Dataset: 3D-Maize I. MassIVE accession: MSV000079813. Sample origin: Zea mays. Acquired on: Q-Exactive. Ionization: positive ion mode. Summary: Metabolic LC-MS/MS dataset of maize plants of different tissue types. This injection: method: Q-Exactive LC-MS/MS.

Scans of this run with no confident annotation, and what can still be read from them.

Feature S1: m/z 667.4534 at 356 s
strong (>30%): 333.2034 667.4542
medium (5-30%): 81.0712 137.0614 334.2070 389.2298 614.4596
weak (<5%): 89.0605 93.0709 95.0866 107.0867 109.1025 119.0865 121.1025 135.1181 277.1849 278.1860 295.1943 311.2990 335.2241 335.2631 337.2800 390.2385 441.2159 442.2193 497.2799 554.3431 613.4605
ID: Tentative composition C39H64NaO7+.
Assigned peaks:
  667.4542 = precursor
  389.2298 = C21H34NaO5+
  335.2241 = C20H31O4+
  333.2034 = C18H30NaO4+
  119.0865 = C9H11+
  107.0867 = C8H11+
  95.0866 = C7H11+
  93.0709 = C7H9+

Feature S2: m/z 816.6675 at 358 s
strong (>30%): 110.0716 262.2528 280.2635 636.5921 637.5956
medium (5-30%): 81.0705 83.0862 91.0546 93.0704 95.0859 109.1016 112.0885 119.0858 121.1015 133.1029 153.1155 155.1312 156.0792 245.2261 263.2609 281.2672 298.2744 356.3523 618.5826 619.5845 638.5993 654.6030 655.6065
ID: Fragments with one fitting formula: 121.1015 C9H13+, 119.0858 C9H11+, 110.0716 C5H8N3+, 109.1016 C8H13+, 95.0859 C7H11+, 93.0704 C7H9+, 91.0546 C7H7+, 83.0862 C6H11+, 81.0705 C6H9+.

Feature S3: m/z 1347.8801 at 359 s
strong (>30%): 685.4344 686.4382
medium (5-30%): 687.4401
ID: Ion formula C84H126NaO8P2+; adduct and structure open. Another ion of the same compound would help confirm this. Much of the strong signal is not assigned to this ion.
